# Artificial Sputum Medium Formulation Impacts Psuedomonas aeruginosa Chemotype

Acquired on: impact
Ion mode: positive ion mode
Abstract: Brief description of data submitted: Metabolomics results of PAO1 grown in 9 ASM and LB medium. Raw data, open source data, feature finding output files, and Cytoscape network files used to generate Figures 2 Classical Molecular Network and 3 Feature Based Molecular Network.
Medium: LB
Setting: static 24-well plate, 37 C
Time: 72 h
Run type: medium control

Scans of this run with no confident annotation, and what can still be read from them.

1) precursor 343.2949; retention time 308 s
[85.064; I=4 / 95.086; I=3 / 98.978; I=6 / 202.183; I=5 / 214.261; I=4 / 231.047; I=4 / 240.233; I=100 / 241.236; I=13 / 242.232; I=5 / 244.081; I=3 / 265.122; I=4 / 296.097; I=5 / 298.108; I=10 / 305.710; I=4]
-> The ion is C19H39N2O3+. Class: Carboxylic acids and derivatives. This scan alone may not settle the call. (p = 0.96).
Peak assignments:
- 240.233 C15H30NO+

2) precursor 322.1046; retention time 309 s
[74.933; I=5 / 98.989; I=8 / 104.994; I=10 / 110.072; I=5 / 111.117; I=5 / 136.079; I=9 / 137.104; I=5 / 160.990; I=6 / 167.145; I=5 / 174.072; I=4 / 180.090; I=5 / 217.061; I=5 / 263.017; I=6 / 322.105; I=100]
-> The ion is C17H17NNaO4+. This ion alone may not settle the call.

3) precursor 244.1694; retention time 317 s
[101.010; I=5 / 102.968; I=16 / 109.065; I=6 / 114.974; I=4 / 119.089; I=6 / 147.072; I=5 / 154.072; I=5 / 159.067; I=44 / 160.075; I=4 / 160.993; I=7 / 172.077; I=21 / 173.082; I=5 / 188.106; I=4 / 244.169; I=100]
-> Tentatively HHQ, CCCCCCCc1cc(=O)c2ccccc2[nH]1 (C16H21NO, [M+H]+). Class: Quinolines and derivatives. (p = 0.52).
Ranked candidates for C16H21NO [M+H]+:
- HHQ, CCCCCCCc1cc(=O)c2ccccc2[nH]1: 52%
- 2-(5-methylhexyl)-1H-quinolin-4-one, CC(C)CCCCc1cc(=O)c2ccccc2[nH]1: 20%
- not listed: 28%
Peak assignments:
- 244.169 C16H22NO+ precursor
- 188.106 C12H14NO+ (loss of C4H8)
- 172.077 C11H10NO+ (loss of C5H12)
- 160.075 C10H10NO+ (loss of C6H12)
- 109.065 C7H9O+

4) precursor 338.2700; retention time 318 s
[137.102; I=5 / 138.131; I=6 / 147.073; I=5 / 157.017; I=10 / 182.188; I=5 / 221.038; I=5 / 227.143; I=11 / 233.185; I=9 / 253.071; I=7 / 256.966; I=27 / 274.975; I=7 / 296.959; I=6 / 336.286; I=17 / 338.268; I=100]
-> The ion is C20H36NO3+. This scan alone may not settle the call.

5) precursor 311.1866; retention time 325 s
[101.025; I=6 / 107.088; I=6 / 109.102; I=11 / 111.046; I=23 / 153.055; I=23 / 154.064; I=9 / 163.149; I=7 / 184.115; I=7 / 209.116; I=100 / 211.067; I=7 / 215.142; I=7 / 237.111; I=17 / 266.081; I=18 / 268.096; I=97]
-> Best ion formula, uncertain: C17H27O5+. This scan alone may not settle the call.

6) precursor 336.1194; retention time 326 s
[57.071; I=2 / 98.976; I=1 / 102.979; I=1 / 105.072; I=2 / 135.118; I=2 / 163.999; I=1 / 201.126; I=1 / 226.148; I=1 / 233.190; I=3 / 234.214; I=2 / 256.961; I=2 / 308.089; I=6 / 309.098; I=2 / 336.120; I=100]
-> Best ion formula, uncertain: C18H19NNaO4+. This scan alone may not settle the call.

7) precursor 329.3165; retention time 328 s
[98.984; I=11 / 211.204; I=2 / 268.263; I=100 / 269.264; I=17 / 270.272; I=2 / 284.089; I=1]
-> Likely N,N-dimethyl-3-(tetradecanoylamino)propan-1-amine oxide, CCCCCCCCCCCCCC(=O)NCCC[N+](C)(C)[O-] or a close isomer (C19H40N2O2, [M+H]+). (p = 0.70).
Ranked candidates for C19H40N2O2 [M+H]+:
- N,N-dimethyl-3-(tetradecanoylamino)propan-1-amine oxide, CCCCCCCCCCCCCC(=O)NCCC[N+](C)(C)[O-]: 70%
- not listed: 30%
Peak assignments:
- 268.263 C17H34NO+ (loss of C2H7NO)

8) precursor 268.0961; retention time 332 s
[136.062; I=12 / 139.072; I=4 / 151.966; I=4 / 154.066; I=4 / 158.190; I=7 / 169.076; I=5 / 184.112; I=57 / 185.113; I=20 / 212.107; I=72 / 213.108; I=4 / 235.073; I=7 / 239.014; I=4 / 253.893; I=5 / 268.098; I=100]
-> Best ion formula, uncertain: C16H14NO3+. This scan alone may not settle the call. (p = 0.89).
Ranked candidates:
- Coumarin 343, O=C(O)c1cc2cc3c4c(c2oc1=O)CCCN4CCC3 as [M+H-H2O]+: 26%
- Cc1cc2oc(=O)ccc2c2c(=O)c3c([nH]c12)CCC3 as [M+H]+: 3%
- not listed: 71%
Peak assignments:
- 268.098 C16H14NO3+ precursor
- 212.107 C14H14NO+ (loss of C2O2)
- 184.112 C13H14N+ (loss of C3O3)

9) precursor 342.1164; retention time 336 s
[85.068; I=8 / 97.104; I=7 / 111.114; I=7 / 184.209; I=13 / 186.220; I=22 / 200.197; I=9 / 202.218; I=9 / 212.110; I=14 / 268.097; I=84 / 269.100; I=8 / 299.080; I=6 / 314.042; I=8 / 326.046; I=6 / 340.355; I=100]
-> Formula: undetermined. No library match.

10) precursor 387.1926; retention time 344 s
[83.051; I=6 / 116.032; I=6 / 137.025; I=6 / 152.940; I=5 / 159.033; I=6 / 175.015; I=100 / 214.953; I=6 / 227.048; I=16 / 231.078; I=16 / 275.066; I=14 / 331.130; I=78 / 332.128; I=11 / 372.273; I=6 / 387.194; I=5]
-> Best ion formula, uncertain: C21H27N2O5+. This scan alone may not settle the call.

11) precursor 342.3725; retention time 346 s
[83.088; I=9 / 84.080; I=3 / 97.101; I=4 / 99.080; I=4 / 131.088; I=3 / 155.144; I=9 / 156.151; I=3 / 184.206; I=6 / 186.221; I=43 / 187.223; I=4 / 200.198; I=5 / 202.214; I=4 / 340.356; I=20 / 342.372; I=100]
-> Likely formula C22H48NO ([M]+, ion C22H48NO+). (p = 0.77).
Ranked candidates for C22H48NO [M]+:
- CCCCCCCCCC[N+](C)(C)CCCCCCCCCCO (in silico): 20%
- not listed: 80%
Peak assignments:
- 342.372 C22H48NO+ precursor
- 186.221 C12H28N+
- 184.206 C12H26N+
- 155.144 C10H19O+
- 99.080 C6H11O+
- 97.101 C7H13+
- 84.080 C5H10N+

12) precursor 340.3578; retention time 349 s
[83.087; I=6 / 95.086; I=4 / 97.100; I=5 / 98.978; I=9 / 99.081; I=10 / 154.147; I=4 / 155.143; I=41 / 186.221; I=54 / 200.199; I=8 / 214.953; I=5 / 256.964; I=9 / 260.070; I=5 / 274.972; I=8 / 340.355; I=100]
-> Best ion formula, uncertain: C22H46NO+. (p = 0.57).
Peak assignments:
- 340.355 C22H46NO+ precursor
- 200.199 C12H26NO+
- 186.221 C12H28N+
- 155.143 C10H19O+
- 99.081 C6H11O+
- 97.100 C7H13+
- 95.086 C7H11+
- 83.087 C6H11+

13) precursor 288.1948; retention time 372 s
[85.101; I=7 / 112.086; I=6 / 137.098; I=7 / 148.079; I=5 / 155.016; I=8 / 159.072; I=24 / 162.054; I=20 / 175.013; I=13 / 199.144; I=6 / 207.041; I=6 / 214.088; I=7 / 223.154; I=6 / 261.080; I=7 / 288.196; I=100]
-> Best ion formula, uncertain: C18H26NO2+. This scan alone may not settle the call.

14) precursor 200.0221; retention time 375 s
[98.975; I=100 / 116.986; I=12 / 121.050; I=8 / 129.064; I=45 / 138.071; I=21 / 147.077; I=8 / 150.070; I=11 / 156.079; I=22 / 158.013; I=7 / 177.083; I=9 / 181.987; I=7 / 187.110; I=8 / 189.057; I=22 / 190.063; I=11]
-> Likely inorganic or metal-containing ion. This scan alone may not settle the call. (p = 0.78)

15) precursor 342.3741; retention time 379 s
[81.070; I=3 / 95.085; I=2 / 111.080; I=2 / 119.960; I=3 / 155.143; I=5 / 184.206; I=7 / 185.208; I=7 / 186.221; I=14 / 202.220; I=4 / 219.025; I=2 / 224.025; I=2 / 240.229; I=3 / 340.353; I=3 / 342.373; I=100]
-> Best ion formula, uncertain: C22H48NO+. This scan alone may not settle the call.

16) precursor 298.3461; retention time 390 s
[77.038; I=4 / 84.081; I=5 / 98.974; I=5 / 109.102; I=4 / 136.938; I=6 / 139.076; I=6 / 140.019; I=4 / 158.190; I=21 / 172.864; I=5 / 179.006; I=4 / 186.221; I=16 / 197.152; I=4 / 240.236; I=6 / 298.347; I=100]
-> The ion is C20H44N+.

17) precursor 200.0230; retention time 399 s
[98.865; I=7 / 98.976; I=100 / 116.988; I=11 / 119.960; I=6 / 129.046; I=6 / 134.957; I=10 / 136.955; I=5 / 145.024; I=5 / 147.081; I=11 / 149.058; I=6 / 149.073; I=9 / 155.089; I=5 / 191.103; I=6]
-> Likely inorganic or metal-containing ion. This scan alone may not settle the call. (p = 0.76)

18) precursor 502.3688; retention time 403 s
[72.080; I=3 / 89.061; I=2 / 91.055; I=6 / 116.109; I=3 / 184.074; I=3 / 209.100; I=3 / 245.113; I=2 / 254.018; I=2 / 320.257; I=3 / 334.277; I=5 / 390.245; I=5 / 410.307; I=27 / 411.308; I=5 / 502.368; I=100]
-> Best ion formula, uncertain: C34H48NO2+. This scan alone may not settle the call. (p = 0.82).
Peak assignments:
- 502.368 C34H48NO2+ precursor
- 410.307 C27H40NO2+ (loss of C7H8)
- 390.245 C26H32NO2+
- 320.257 C20H34NO2+
- 184.074 C12H10NO+
- 72.080 C4H10N+

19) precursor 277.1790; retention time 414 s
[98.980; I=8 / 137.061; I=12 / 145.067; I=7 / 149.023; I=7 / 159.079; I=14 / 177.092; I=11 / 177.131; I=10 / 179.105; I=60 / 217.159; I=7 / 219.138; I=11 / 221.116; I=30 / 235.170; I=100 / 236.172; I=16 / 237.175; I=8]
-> Likely formula C17H24O3 ([M+H]+, ion C17H25O3+). (p = 0.81).
Peak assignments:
- 235.170 C15H23O2+ (loss of C2H2O)
- 221.116 C13H17O3+ (loss of C4H8)
- 219.138 C14H19O2+ (loss of C3H6O)
- 217.159 C15H21O+ (loss of C2H4O2)
- 177.092 C11H13O2+
- 149.023 C8H5O3+
- 137.061 C8H9O2+

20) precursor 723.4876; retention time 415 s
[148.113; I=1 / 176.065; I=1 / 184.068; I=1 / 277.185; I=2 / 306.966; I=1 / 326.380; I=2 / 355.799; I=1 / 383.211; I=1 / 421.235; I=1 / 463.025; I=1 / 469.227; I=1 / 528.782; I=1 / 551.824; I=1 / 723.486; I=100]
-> Best ion formula, uncertain: C39H73NaO8P+. This ion alone may not settle the call.

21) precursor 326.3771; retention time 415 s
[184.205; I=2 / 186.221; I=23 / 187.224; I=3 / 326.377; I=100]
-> Likely Didecyl-dimethylammonium, CCCCCCCCCC[N+](C)(C)CCCCCCCCCC or a close isomer (C22H48N, [M]+). Class: Organonitrogen compounds. (p = 0.81).
Ranked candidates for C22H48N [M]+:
- Didecyl-dimethylammonium, CCCCCCCCCC[N+](C)(C)CCCCCCCCCC: 81%
- not listed: 19%
Peak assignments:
- 326.377 C22H48N+ precursor
- 186.221 C12H28N+
- 184.205 C12H26N+

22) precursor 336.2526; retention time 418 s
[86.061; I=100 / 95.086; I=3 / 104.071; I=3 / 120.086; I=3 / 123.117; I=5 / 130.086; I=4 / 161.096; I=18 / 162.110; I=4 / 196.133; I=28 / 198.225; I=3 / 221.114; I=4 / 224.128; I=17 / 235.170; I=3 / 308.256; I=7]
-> Likely formula C20H33NO3 ([M+H]+, ion C20H34NO3+). (p = 0.74).
Ranked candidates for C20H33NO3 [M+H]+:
- CN(C=O)CCOCCOc1ccc(C(C)(C)CC(C)(C)C)cc1 (in silico): 15%
- not listed: 85%
Peak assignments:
- 308.256 C19H34NO2+ (loss of CO)
- 224.128 C12H18NO3+
- 196.133 C11H18NO2+
- 161.096 C11H13O+
- 123.117 C9H15+
- 86.061 C4H8NO+

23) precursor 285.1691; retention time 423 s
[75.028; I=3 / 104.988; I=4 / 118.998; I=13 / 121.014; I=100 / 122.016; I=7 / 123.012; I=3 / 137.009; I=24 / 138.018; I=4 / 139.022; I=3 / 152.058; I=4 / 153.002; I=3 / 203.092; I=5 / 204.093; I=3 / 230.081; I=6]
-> Tentative formulas, best first: C15H25O5+ (43% of fragment height). The first would be C15H24O5 as [M+H]+. If C15H25O5+: peaks explained: 203.092 C9H15O5+, 121.014 C3H5O5+, 118.998 C3H3O5+. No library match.

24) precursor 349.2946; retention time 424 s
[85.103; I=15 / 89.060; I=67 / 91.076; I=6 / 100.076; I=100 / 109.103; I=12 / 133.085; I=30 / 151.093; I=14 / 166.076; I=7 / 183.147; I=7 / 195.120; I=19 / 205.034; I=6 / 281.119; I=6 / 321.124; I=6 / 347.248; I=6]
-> The ion is C19H41O5+. This scan alone may not settle the call. Some main peaks are unassigned, so the spectrum may be mixed.

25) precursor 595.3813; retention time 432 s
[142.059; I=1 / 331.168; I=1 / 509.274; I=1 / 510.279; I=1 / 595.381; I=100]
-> Tentatively CCCCCCCCCc1ccc(OCCOCCOCCOCCOCCOCCOCCOCCO)cc1 or a related isomer (C31H56O9, [M+Na]+). This ion alone may not settle the call. (p = 0.51).
Peak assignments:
- 595.381 C31H56NaO9+ precursor
- 509.274 C25H42NaO9+ (loss of C6H14)

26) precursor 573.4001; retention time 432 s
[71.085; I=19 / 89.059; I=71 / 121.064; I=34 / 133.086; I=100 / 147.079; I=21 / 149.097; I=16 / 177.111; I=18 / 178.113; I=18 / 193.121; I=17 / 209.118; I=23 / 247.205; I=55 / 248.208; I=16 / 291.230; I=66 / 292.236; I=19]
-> Tentatively CCCCCCCCCc1ccc(OCCOCCOCCOCCOCCOCCOCCOCCO)cc1 or a related isomer (C31H56O9, [M+H]+). Class: Phenol ethers. (p = 0.51).
Ranked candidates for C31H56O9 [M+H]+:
- CCCCCCCCCc1ccc(OCCOCCOCCOCCOCCOCCOCCOCCO)cc1: 24%
- CCCCCCC(C)(C)c1ccc(OCCOCCOCCOCCOCCOCCOCCOCCO)cc1: 6%
- CCC(C)CCC(CC)c1ccc(OCCOCCOCCOCCOCCOCCOCCOCCO)cc1: 3%
- not listed: 67%
Peak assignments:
- 291.230 C19H31O2+
- 247.205 C17H27O+
- 209.118 C12H17O3+
- 193.121 C12H17O2+
- 149.097 C10H13O+
- 147.079 C10H11O+
- 121.064 C8H9O+
- 71.085 C5H11+

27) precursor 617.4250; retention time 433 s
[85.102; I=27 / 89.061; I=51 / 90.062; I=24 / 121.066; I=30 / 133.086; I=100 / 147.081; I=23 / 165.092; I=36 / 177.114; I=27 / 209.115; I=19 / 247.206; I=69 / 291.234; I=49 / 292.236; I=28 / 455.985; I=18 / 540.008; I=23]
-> Tentatively Nonoxynol-9, CCCCCCCCCc1ccc(OCCOCCOCCOCCOCCOCCOCCOCCOCCO)cc1 (C33H60O10, [M+H]+). (p = 0.58).
Ranked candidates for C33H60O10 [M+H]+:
- Nonoxynol-9, CCCCCCCCCc1ccc(OCCOCCOCCOCCOCCOCCOCCOCCOCCO)cc1: 58%
- not listed: 42%
Peak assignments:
- 247.206 C17H27O+
- 209.115 C12H17O3+
- 147.081 C10H11O+
- 133.086 C6H13O3+
- 89.061 C4H9O2+
- 85.102 C6H13+

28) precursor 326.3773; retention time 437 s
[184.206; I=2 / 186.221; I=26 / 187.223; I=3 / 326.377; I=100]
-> Likely Didecyl-dimethylammonium, CCCCCCCCCC[N+](C)(C)CCCCCCCCCC or a close isomer (C22H48N, [M]+). (p = 0.81).
Ranked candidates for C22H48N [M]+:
- Didecyl-dimethylammonium, CCCCCCCCCC[N+](C)(C)CCCCCCCCCC: 81%
- not listed: 19%
Peak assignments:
- 326.377 C22H48N+ precursor
- 186.221 C12H28N+
- 184.206 C12H26N+

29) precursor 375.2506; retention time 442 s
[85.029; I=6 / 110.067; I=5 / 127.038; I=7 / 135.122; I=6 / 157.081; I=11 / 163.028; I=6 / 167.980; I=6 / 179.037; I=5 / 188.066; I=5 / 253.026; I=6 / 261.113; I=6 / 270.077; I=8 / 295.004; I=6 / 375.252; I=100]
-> Best ion formula, uncertain: C21H36NaO4+. This ion alone may not settle the call.
